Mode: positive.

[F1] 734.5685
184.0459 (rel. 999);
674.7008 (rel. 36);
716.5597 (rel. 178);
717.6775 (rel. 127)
Ion formula C40H81NO8P+; adduct and structure open. tR 73.8 min.

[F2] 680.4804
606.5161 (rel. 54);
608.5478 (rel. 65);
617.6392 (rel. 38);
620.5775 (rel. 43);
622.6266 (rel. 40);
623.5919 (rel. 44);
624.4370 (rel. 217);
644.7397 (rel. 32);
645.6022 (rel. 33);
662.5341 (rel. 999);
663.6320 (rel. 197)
Ion formula probably C42H67NO4P+. This ion alone may not settle the call. Some main peaks are unassigned, so the spectrum may be mixed. tR 75.6 min.

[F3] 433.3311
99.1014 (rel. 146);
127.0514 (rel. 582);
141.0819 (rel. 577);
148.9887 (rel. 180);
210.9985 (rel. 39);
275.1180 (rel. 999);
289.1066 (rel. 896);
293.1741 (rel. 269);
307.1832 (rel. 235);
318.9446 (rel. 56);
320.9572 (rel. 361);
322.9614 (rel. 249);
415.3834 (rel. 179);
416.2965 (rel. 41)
Ion formula probably C27H45O4+. Some main peaks are unassigned, so the spectrum may be mixed. tR 76.4 min.

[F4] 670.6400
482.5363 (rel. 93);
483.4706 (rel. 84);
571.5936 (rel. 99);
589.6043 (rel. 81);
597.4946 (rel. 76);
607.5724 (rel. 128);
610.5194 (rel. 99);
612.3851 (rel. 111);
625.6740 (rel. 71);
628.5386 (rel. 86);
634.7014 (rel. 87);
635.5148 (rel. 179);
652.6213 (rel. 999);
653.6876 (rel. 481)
Ion formula probably C45H82NO2+. What was isolated is the M+2 isotope of that ion. tR 73.1 min.

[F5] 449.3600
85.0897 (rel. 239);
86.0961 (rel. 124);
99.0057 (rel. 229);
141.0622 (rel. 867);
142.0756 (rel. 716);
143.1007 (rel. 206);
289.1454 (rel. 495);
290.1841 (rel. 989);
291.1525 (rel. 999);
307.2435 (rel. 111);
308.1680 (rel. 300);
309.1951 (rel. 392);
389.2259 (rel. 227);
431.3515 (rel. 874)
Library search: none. No formula scored well. Neutral losses: H2O to 431.3515. By mass alone: 86.0961 C5H12N+. tR 81.0 min.

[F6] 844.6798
184.0161 (rel. 999) "C7H7NO3P+";
184.9454 (rel. 62);
392.9814 (rel. 84);
659.7631 (rel. 71);
756.9028 (rel. 34);
782.8060 (rel. 38);
784.8420 (rel. 68);
786.9207 (rel. 45);
800.7926 (rel. 38);
808.7017 (rel. 31);
826.8210 (rel. 340);
827.8418 (rel. 74)
Ion formula probably C48H95NO8P+. Confidence 0.56. tR 82.5 min.

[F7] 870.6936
183.9409 (rel. 999);
573.5616 (rel. 59) "C39H73O2+";
574.4796 (rel. 40);
685.6658 (rel. 65);
712.5332 (rel. 35);
785.6034 (rel. 77) "C45H86O8P+ (loss of C5H11N)";
796.6251 (rel. 41) "C46H87NO7P+ (loss of C4H10O)";
810.9338 (rel. 103);
811.9067 (rel. 60);
812.8622 (rel. 98);
834.8983 (rel. 65);
852.0787 (rel. 75);
852.7928 (rel. 451);
853.7458 (rel. 178)
Ion formula probably C50H97NO8P+. Confidence 0.56. tR 82.1 min.

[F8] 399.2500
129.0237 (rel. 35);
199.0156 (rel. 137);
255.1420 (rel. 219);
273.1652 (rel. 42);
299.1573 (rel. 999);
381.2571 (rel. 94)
Ion formula probably C18H40O7P+. Some main peaks are unassigned, so the spectrum may be mixed. tR 84.0 min.

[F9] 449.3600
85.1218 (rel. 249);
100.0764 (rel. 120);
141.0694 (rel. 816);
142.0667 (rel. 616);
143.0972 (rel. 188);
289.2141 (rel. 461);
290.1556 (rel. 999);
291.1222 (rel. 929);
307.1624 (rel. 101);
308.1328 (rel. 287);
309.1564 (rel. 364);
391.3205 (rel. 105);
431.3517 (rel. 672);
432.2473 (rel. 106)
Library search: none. No formula scored well. Neutral losses: H2O to 431.3517. By mass alone: 141.0694 C11H9+, 100.0764 C5H10NO+. tR 78.0 min.

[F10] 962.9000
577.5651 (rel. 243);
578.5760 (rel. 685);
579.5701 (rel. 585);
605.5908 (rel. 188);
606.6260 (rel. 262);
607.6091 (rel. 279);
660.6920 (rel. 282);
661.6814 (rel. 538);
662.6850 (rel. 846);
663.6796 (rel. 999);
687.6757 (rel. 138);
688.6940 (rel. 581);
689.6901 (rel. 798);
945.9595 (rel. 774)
Ion formula probably C61H118NO6+. What was isolated is the M+2 isotope of that ion. tR 72.9 min.

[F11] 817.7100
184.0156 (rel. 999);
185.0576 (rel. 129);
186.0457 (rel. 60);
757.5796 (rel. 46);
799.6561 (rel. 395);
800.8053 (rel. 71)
Ion formula probably C47H96N2O6P+. What was isolated is the M+2 isotope of that ion. Confidence 0.57. tR 76.7 min.

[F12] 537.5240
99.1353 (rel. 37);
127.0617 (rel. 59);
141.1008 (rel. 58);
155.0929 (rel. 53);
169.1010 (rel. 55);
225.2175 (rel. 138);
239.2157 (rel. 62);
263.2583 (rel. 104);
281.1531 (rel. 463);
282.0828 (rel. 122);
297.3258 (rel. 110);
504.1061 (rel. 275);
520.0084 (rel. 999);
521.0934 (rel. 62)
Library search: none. No formula scored well. By mass alone: 169.1010 C13H13+, 155.0929 C6H11N4O+. tR 72.1 min.

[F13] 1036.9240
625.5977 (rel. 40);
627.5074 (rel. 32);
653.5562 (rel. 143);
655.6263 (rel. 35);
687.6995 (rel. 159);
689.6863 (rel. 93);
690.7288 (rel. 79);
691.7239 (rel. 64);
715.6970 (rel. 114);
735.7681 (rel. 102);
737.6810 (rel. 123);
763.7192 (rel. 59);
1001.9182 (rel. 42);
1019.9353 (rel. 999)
Ion formula probably C67H122NO6+. Some main peaks are unassigned, so the spectrum may be mixed. tR 72.8 min.

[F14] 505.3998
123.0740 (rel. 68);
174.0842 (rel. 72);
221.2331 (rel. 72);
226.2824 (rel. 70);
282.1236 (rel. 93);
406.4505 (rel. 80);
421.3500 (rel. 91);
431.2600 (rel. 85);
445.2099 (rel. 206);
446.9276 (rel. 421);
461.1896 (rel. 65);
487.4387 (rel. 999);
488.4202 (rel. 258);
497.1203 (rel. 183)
Ion formula probably C30H53N2O4+. This scan alone may not settle the call. Some main peaks are unassigned, so the spectrum may be mixed. tR 77.7 min.

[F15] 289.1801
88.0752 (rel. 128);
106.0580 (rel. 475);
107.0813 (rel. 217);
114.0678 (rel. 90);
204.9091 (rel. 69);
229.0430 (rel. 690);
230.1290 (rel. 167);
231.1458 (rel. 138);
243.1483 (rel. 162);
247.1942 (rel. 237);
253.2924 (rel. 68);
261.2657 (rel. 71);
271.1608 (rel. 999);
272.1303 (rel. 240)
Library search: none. No formula scored well. By mass alone: 88.0752 C4H10NO+. tR 78.0 min.

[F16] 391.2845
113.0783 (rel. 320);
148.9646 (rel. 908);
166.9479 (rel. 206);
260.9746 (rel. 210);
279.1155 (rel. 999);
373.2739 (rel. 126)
Ion formula probably C24H39O4+. Some main peaks are unassigned, so the spectrum may be mixed. tR 85.5 min.

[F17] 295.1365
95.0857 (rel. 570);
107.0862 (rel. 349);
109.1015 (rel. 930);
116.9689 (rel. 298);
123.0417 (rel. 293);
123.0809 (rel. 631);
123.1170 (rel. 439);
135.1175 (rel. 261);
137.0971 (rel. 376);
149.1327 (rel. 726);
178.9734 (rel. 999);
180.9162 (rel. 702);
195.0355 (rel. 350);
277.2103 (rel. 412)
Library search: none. No formula scored well. By mass alone: 149.1327 C11H17+, 137.0971 C9H13O+, 135.1175 C10H15+, 123.1170 C9H15+, 123.0809 C8H11O+, 109.1015 C8H13+, 107.0862 C8H11+, 95.0857 C7H11+. tR 82.5 min.

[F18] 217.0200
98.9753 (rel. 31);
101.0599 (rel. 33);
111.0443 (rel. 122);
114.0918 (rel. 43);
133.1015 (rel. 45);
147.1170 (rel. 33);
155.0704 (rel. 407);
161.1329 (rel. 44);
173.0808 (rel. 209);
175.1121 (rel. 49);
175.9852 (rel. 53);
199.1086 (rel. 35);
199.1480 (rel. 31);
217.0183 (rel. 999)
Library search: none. No formula scored well. tR 83.4 min.

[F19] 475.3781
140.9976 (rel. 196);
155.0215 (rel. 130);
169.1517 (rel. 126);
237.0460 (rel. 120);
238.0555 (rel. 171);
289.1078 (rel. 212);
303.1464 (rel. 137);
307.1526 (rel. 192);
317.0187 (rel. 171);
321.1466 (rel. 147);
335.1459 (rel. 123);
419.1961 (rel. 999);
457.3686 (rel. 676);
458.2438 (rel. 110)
Ion formula probably C30H51O4+. Some main peaks are unassigned, so the spectrum may be mixed. tR 75.0 min.

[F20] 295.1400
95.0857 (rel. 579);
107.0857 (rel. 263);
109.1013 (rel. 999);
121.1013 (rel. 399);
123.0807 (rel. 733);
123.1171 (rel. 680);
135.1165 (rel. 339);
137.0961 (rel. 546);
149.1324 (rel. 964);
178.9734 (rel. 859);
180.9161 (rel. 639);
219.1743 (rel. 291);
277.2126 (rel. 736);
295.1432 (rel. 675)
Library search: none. No formula scored well. By mass alone: 149.1324 C11H17+, 135.1165 C10H15+, 123.1171 C9H15+, 123.0807 C8H11O+, 121.1013 C9H13+, 109.1013 C8H13+, 107.0857 C8H11+, 95.0857 C7H11+. tR 74.2 min.

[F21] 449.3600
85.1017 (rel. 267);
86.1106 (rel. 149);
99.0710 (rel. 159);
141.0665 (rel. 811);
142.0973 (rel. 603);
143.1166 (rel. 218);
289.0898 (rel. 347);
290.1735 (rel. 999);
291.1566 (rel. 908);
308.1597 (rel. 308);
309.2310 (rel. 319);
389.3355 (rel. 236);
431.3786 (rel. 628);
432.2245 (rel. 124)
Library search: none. No formula scored well. By mass alone: 142.0973 C6H12N3O+, 85.1017 C6H13+. tR 84.1 min.

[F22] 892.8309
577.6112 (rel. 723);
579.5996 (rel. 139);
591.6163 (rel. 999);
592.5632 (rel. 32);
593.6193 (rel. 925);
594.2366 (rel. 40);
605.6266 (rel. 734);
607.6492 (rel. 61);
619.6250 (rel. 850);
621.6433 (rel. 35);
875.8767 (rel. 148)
Ion formula C56H110NO6+; adduct and structure open. This scan alone may not settle the call. tR 72.2 min.

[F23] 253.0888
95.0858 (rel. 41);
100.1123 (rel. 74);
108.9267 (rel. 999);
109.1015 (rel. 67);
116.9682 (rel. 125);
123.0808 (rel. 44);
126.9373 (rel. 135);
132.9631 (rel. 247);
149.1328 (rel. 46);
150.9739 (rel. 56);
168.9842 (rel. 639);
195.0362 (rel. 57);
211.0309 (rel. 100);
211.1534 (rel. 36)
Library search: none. No formula scored well. By mass alone: 109.1015 C8H13+. tR 78.7 min.

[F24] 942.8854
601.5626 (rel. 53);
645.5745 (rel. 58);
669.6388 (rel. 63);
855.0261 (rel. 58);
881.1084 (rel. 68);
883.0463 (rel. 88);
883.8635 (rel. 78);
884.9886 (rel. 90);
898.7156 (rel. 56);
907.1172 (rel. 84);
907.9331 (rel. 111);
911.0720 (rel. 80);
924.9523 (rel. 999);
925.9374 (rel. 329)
Ion formula probably C61H116NO5+. This ion alone may not settle the call. tR 73.2 min.

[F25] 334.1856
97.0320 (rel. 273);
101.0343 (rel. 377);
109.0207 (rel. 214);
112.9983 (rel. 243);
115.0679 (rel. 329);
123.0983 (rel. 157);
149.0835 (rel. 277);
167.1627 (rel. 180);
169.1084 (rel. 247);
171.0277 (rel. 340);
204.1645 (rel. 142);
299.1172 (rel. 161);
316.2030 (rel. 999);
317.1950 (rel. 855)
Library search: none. No formula scored well. By mass alone: 169.1084 C7H13N4O+, 101.0343 C3H5N2O2+. tR 75.2 min.

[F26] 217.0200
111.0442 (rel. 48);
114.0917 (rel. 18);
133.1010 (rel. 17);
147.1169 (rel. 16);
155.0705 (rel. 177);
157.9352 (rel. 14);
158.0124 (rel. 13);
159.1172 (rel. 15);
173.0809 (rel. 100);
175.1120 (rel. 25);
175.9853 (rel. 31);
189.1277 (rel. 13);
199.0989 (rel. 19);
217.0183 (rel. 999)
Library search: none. No formula scored well. tR 82.3 min.

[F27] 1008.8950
287.2023 (rel. 42) "C19H27O2+";
625.5667 (rel. 147);
627.5986 (rel. 66);
653.6067 (rel. 52) "C41H81O5+";
659.6718 (rel. 43) "C45H87O2+";
661.6772 (rel. 139);
685.6543 (rel. 39);
687.6797 (rel. 629) "C50H87+";
707.6760 (rel. 126);
709.7075 (rel. 103) "C46H93O4+";
735.7086 (rel. 106);
973.9028 (rel. 68);
991.3351 (rel. 58);
991.9473 (rel. 999)
Ion formula probably C65H118NO6+. Likely class: Glycerolipids. Confidence 0.80. tR 72.3 min.

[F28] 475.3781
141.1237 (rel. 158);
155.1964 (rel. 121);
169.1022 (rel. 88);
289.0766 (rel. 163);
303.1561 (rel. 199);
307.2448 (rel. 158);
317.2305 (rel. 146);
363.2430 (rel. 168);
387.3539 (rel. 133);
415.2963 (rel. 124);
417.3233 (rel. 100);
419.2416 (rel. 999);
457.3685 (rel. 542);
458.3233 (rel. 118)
Ion formula probably C30H51O4+. Some main peaks are unassigned, so the spectrum may be mixed. tR 80.3 min.

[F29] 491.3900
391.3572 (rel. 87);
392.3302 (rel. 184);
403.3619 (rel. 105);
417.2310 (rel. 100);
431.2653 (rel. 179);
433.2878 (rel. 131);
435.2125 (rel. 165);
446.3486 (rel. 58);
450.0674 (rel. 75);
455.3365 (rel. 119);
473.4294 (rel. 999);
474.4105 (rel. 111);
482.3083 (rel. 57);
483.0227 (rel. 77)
Ion formula probably C30H52NO4+. What was isolated is the M+1 isotope of that ion. tR 79.6 min.

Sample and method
Organism: Mus musculus
Mass spectrometer: LTQ Orbitrap Velos
This injection: time: 2 days; material: lung; method: lipidomics LC-MS/MS positive mode, LTQ Orbitrap Velos
Title: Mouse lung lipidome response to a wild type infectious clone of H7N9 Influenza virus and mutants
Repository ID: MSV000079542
